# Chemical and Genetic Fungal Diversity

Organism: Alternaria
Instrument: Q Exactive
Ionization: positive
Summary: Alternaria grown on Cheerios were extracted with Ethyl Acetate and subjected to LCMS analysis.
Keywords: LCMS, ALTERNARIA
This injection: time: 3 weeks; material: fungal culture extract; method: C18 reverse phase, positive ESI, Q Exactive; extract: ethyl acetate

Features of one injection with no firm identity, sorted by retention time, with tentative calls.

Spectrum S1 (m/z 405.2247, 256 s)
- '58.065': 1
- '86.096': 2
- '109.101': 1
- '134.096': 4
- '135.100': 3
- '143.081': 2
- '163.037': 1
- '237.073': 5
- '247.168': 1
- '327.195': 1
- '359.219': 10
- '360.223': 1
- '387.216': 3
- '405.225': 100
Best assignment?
Neutral losses: CH2O2 to 359.219. Small ions: 143.081 C6H11N2O2+, 134.096 C9H12N+, 109.101 C8H13+, 86.096 C5H12N+, 58.065 C3H8N+. Possible markers: 86.096 (leucine or isoleucine immonium). Tentative formulas, best first: C19H29N6O4+ 0.21. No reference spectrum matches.

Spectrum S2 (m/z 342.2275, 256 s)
- '95.049': 48 "C6H7O+"
- '107.086': 36 "C8H11+"
- '109.101': 37 "C8H13+"
- '123.044': 76 "C7H7O2+"
- '145.101': 45 "C11H13+ (C7H19NO5 lost)"
- '185.133': 44 "C14H17+ (C4H15NO5 lost)"
- '187.148': 49 "C14H19+ (C4H13NO5 lost)"
- '201.091': 56
- '203.143': 38
- '278.050': 72
- '307.168': 38
- '319.077': 47
- '325.179': 100
- '342.227': 100 "precursor"
Best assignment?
C18H32NO5+; most likely C18H28O5 as [M+NH4]+. No structure assigned. A better scan would help confirm this. Confidence 0.91.

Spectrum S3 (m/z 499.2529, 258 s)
- '140.032': 12 "C4H7NNaO3+"
- '207.074': 15 "C8H12N2NaO3+"
- '225.085': 32 "C8H14N2NaO4+"
- '226.088': 2
- '292.163': 2
- '320.158': 1
- '338.168': 100 "C14H25N3NaO5+ (C10H11NO lost)"
- '339.171': 9
- '499.253': 29 "precursor"
Identity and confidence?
Ion formula probably C24H36N4NaO6+. Confidence 0.54.

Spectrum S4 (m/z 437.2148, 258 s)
- '107.086': 1 "C8H11+"
- '243.138': 3 "C16H19O2+ (C6H11N4NaO2 lost)"
- '291.171': 1 "C16H23N2O3+ (C6H7N2NaO lost)"
- '303.156': 5 "C16H24NaO4+ (C6H6N4 lost)"
- '317.173': 1
- '319.151': 4 "C14H22N3NaO4+•"
- '333.167': 5 "C15H24N3NaO4+•"
- '401.194': 6
- '404.215': 1
- '405.184': 4
- '419.204': 28 "C22H28N4NaO3+ (H2O lost)"
- '419.256': 2
- '420.208': 4
- '437.214': 100 "precursor"
What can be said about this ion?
[M+Na]+ of C22H30N4O4; a weak lead is Tentoxin, CC(C)CC1NC(=O)C(C)N(C)C(=O)CNC(=O)C(=Cc2ccccc2)N(C)C1=O or something close to it. This ion alone may not settle the call. Confidence 0.65.

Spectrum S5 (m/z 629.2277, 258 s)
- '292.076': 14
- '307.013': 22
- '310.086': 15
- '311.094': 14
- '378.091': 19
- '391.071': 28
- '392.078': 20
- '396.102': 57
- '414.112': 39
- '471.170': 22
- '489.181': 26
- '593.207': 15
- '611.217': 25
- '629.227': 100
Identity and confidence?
Neutral losses: H2O to 611.217, 2 H2O to 593.207. Tentative formulas, best first: C38H33N2O7+ 0.55. The first would be C38H32N2O7 as [M+H]+. Under C38H33N2O7+: fragments: 611.217 C38H31N2O6+, 593.207 C38H29N2O5+, 489.181 C31H25N2O4+, 471.170 C31H23N2O3+, 414.112 C28H16NO3+, 392.078 C21H14NO7+, 310.086 C21H12NO2+. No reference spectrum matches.

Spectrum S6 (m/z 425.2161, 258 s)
- '85.065': 4 "C5H9O+"
- '95.086': 2 "C7H11+"
- '109.101': 6 "C8H13+"
- '113.060': 2 "C6H9O2+"
- '123.080': 2 "C8H11O+"
- '247.149': 2 "C19H19+ (C3H14O8 lost)"
- '265.159': 4 "C19H21O+ (C3H12O7 lost)"
- '283.169': 3 "C19H23O2+ (C3H10O6 lost)"
- '292.126': 2
- '343.191': 4 "C21H27O4+ (CH6O4 lost)"
- '361.202': 3 "C21H29O5+ (CH2O2 + H2O lost)"
- '389.246': 3
- '407.256': 7
- '425.215': 100 "precursor"
Annotation?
Ion formula probably C22H33O8+. A better scan would help confirm this. Confidence 0.77.

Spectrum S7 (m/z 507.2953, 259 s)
- '71.049': 77 "C4H7O+"
- '81.070': 46 "C6H9+"
- '83.086': 43 "C6H11+"
- '109.065': 68 "C7H9O+"
- '111.081': 57 "C7H11O+"
- '127.075': 100 "C7H11O2+"
- '161.096': 33 "C11H13O+"
- '187.075': 40 "C12H11O2+"
- '189.091': 57 "C12H13O2+"
- '217.122': 52 "C14H17O2+"
- '247.132': 43 "C15H19O3+"
- '275.128': 35 "C16H19O4+"
- '345.206': 83 "C21H29O4+ (C7H14O4 lost)"
- '363.217': 97 "C21H31O5+ (C7H12O3 lost)"
Which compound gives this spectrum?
Ion formula probably C28H43O8+. Confidence 0.81.

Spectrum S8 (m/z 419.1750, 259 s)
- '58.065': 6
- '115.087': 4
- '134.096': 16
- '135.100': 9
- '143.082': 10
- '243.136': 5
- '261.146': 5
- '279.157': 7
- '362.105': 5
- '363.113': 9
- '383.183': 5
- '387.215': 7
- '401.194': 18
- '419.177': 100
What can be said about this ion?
Neutral losses: C4H8 to 363.113. Small ions: 143.082 C6H11N2O2+, 134.096 C9H12N+, 115.087 C5H11N2O+, 58.065 C3H8N+. No formula scored well. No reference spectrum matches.

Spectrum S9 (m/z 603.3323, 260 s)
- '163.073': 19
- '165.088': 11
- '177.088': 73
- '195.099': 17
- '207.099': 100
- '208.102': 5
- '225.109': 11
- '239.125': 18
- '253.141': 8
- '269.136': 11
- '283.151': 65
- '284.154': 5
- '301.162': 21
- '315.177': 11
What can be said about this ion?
No formula scored well. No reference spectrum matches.

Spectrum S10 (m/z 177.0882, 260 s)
- '55.029': 2 "C2H3N2+ (C5H6N4 lost)"
- '57.045': 1 "C2H5N2+ (C5H4N4 lost)"
- '69.045': 19 "C3H5N2+ (C4H4N4 lost)"
- '80.024': 1 "C3H2N3+ (C4H7N3 lost)"
- '82.040': 2 "C3H4N3+ (C4H5N3 lost)"
- '84.056': 1 "C3H6N3+ (C4H3N3 lost)"
- '94.040': 1 "C4H4N3+ (C3H5N3 lost)"
- '96.056': 13 "C4H6N3+ (C3H3N3 lost)"
- '121.051': 1 "C5H5N4+ (C2H4N2 lost)"
- '123.066': 4 "C5H7N4+ (C2H2N2 lost)"
- '136.062': 1 "C5H6N5+ (C2H3N lost)"
- '148.062': 3 "C6H6N5+ (CH3N lost)"
- '150.077': 2 "C6H8N5+ (HCN lost)"
- '177.088': 100 "precursor"
What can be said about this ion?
C7H9N6+; most likely C7H8N6 as [M+H]+. No structure assigned. Confidence 0.75.

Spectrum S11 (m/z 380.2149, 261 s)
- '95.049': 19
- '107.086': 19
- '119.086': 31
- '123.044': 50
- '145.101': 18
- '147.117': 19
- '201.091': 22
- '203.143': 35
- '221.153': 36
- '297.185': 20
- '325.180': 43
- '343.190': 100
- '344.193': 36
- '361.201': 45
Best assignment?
C21H31O6+; most likely C21H30O6 as [M+H]+. No structure assigned. What was isolated is the M+1 isotope of that ion. Confidence 0.81.

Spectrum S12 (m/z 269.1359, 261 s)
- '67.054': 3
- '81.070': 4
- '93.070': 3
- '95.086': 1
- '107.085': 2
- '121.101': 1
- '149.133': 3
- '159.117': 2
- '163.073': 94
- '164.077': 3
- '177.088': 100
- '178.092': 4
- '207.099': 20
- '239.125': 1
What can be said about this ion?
Tentative formulas, best first: C12H22NaO5+ 0.22. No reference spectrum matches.

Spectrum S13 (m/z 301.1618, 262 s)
- '58.065': 4 "C3H8N+"
- '161.096': 3
- '163.073': 100 "C6H7N6+ (C5H14O4 lost)"
- '164.077': 3
- '177.088': 91
- '178.092': 3
- '189.103': 3
- '195.099': 3
- '207.099': 57 "C8H11N6O+ (C3H10O3 lost)"
- '208.102': 3
- '225.109': 6 "C8H13N6O2+ (C3H8O2 lost)"
- '239.125': 13 "C9H15N6O2+ (C2H6O2 lost)"
- '269.136': 7 "C10H17N6O3+ (CH4O lost)"
- '283.133': 3
Best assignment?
C11H21N6O4+; most likely C11H20N6O4 as [M+H]+. No structure assigned. Confidence 0.90.
Possible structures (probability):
COCNc1nc(N(CO)COC)nc(N(CO)COC)n1 as [M+H-H2O]+, p=0.18
COCNc1nc(NC(C)=O)nc(N(COC)COC)n1 as [M+H]+, p=0.07
COCN(CO)c1nc(NCO)nc(N(COC)COC)n1 as [M+H-H2O]+, p=0.06
COCNc1nc(N(C)COC)nc(N(C=O)COC)n1 as [M+H]+, p=0.04
other, p=0.65

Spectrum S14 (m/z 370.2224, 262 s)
- '71.086': 13 "C5H11+"
- '81.070': 16 "C6H9+"
- '87.044': 17 "C4H7O2+"
- '103.039': 14 "C4H7O3+"
- '147.117': 29 "C11H15+"
- '187.148': 14 "C14H19+ (C5H13NO6 lost)"
- '197.133': 25 "C15H17+ (C4H15NO6 lost)"
- '208.079': 17
- '215.143': 100
- '226.090': 29
- '236.074': 13
- '277.216': 16 "C18H29O2+ (CH3NO4 lost)"
- '335.185': 16 "C19H27O5+ (H2O + NH3 lost)"
- '353.152': 19
Identity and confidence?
Ion formula probably C19H32NO6+. Confidence 0.56.

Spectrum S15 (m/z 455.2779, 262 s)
- '81.070': 14 "C6H9+"
- '95.086': 14 "C7H11+"
- '99.080': 16 "C6H11O+"
- '111.080': 15 "C7H11O+"
- '121.101': 14 "C9H13+"
- '199.133': 16 "C11H19O3+"
- '253.122': 17 "C17H17O2+"
- '281.154': 24 "C19H21O2+ (C9H18O3 lost)"
- '349.184': 30
- '413.212': 100
- '414.215': 33
- '425.216': 29
- '437.271': 52
- '455.280': 47 "precursor"
What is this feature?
Ion formula probably C28H39O5+. A better scan would help confirm this. Confidence 0.85.

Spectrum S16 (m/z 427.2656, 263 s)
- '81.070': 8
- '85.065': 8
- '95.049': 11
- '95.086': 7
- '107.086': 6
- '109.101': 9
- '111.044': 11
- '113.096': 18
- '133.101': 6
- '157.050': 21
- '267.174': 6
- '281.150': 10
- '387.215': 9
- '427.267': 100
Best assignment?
Small ions: 157.050 C7H9O4+, 133.101 C10H13+, 113.096 C7H13O+, 111.044 C6H7O2+, 109.101 C8H13+, 107.086 C8H11+, 95.086 C7H11+, 95.049 C6H7O+, 85.065 C5H9O+, 81.070 C6H9+. No formula scored well. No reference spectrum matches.

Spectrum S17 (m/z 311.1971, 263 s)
- '69.070': 4 "C5H9+"
- '86.096': 36 "C5H12N+"
- '138.128': 6 "C9H16N+ (C7H11NO4 lost)"
- '152.107': 5 "C9H14NO+ (C7H13NO3 lost)"
- '156.102': 4 "C8H14NO2+ (C8H13NO2 lost)"
- '180.102': 4 "C10H14NO2+ (C6H13NO2 lost)"
- '197.129': 3 "C10H17N2O2+ (C6H10O2 lost)"
- '198.113': 3 "C10H16NO3+ (C6H11NO lost)"
- '220.170': 19 "C14H22NO+ (C2H5NO3 lost)"
- '256.181': 6
- '265.191': 44 "C15H25N2O2+ (CH2O2 lost)"
- '266.175': 10 "C15H24NO3+ (CH3NO lost)"
- '283.202': 5 "C15H27N2O3+ (CO lost)"
- '311.197': 100 "precursor"
What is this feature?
Ion formula probably C16H27N2O4+. A better scan would help confirm this. Confidence 0.65.

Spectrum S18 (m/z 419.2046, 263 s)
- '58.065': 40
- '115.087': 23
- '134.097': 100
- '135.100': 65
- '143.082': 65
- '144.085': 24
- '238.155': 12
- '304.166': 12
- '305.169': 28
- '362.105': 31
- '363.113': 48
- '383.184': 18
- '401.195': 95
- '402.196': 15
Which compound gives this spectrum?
C21H32NaO7+; most likely C21H32O7 as [M+Na]+. No structure assigned.

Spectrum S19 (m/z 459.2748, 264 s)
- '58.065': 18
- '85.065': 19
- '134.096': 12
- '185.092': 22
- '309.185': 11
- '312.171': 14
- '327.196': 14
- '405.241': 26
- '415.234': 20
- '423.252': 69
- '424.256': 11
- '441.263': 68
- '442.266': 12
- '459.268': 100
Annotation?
Small ions: 134.096 C9H12N+, 85.065 C5H9O+, 58.065 C3H8N+. No formula scored well. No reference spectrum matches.

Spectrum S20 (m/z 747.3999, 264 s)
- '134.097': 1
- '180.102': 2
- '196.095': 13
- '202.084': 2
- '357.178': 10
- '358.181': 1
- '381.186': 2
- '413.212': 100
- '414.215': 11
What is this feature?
Tentative formulas, best first: C46H55N2O7+ 0.12. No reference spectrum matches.

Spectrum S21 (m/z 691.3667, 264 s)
- '134.096': 1
- '156.078': 3
- '196.094': 100 "C8H15NNaO3+"
- '197.098': 5
- '202.084': 15 "C10H13NNaO2+"
- '357.178': 76
- '358.181': 9
Best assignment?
Ion formula probably C36H52N4NaO8+. Likely class: Carboxylic acids and derivatives. Confidence 0.67.

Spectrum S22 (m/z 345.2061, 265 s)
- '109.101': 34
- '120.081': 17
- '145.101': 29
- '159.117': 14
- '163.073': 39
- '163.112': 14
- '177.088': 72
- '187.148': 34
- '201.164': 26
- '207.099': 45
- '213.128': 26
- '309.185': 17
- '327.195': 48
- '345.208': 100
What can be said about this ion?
Neutral losses: H2O to 327.195, 2 H2O to 309.185. Small ions: 163.112 C11H15O+, 159.117 C12H15+, 145.101 C11H13+, 120.081 C8H10N+, 109.101 C8H13+. Possible markers: 120.081 (phenylalanine immonium). No formula scored well. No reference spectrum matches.

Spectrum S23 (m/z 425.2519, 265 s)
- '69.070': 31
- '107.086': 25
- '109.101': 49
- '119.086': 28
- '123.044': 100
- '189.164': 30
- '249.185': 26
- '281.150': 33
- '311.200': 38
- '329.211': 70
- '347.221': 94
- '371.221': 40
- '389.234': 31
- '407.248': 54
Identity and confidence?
Neutral losses: 3 H2O to 371.221. Small ions: 123.044 C7H7O2+, 119.086 C9H11+, 109.101 C8H13+, 107.086 C8H11+, 69.070 C5H9+. No formula scored well. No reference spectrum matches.

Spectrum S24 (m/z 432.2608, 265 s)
- '58.065': 100 "C3H8N+"
- '134.097': 23 "C9H12N+"
- '171.149': 27 "C9H19N2O+"
- '199.144': 35 "C10H19N2O2+"
- '217.097': 26 "C12H13N2O2+"
- '238.155': 33 "C12H20N3O2+ (C10H14N2O2 lost)"
- '302.150': 37 "C16H20N3O3+ (C6H14N2O lost)"
- '312.171': 64 "C18H22N3O2+ (C4H12N2O2 lost)"
- '314.048': 22
- '376.050': 22
- '392.067': 26
- '415.060': 29
- '415.174': 28
- '415.234': 93 "C22H31N4O4+ (NH3 lost)"
Best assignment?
[M+NH4]+ of C22H30N4O4; a weak lead is Tentoxin, CC(C)CC1NC(=O)C(C)N(C)C(=O)CNC(=O)C(=Cc2ccccc2)N(C)C1=O or something close to it. Likely class: Carboxylic acids and derivatives. Confidence 0.65.
Possible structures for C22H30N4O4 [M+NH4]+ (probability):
Tentoxin, CC(C)CC1NC(=O)C(C)N(C)C(=O)CNC(=O)C(=Cc2ccccc2)N(C)C1=O, p=0.65
other, p=0.35

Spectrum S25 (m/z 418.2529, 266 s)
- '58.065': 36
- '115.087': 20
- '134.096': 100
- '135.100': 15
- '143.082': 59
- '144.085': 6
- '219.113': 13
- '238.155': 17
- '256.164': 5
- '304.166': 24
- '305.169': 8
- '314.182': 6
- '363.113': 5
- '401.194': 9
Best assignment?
Small ions: 143.082 C6H11N2O2+, 134.096 C9H12N+, 115.087 C5H11N2O+, 58.065 C3H8N+. No formula scored well. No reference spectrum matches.

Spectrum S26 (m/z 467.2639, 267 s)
- '85.065': 4 "C5H9O+"
- '111.081': 4 "C7H11O+"
- '157.011': 4 "C4H6NaO5+"
- '197.042': 4 "C7H10NaO5+"
- '223.058': 4 "C9H12NaO5+"
- '355.224': 24
- '356.227': 4
- '387.251': 4 "C22H36NaO4+ (CH4O4 lost)"
- '417.225': 23
- '430.303': 4
- '435.196': 5
- '449.253': 26
- '450.256': 5
- '467.264': 100 "precursor"
What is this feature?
C23H40NaO8+; most likely C23H40O8 as [M+Na]+. No structure assigned. Confidence 0.92.

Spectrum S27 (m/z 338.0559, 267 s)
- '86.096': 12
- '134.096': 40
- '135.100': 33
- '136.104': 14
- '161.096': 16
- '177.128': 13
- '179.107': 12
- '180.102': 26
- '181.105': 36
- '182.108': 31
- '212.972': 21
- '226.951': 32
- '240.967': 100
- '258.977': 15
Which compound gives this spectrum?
Reads as inorganic or metal-containing ion. A better scan would help confirm this. Confidence 0.78.

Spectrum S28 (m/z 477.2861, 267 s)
- '58.065': 46
- '85.065': 72 "C5H9O+"
- '113.060': 62 "C6H9O2+"
- '185.092': 60
- '263.143': 32
- '281.154': 64
- '311.201': 28 "C21H27O2+ (C6H14O5 lost)"
- '401.233': 44 "C24H33O5+ (C3H8O2 lost)"
- '405.242': 37 "C27H33O3+ (H8O4 lost)"
- '423.252': 60 "C27H35O4+ (3 H2O lost)"
- '437.216': 30
- '441.263': 75 "C27H37O5+ (2 H2O lost)"
- '459.273': 100 "C27H39O6+ (H2O lost)"
- '477.286': 99 "precursor"
Best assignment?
C27H41O7+; most likely C27H40O7 as [M+H]+. No structure assigned. Confidence 0.76.

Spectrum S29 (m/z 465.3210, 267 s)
- '85.065': 94 "C5H9O+"
- '113.060': 80 "C6H9O2+"
- '251.180': 54 "C19H23+"
- '269.190': 62
- '281.226': 38
- '287.201': 42 "C19H27O2+ (C8H18O4 lost)"
- '393.278': 47 "C27H37O2+ (H8O4 lost)"
- '411.289': 61 "C27H39O3+ (3 H2O lost)"
- '428.288': 40
- '429.299': 74 "C27H41O4+ (2 H2O lost)"
- '433.183': 83
- '446.298': 34
- '447.198': 100
- '447.308': 57
What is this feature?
C27H45O6+; most likely C27H44O6 as [M+H]+. No structure assigned. Confidence 0.81.
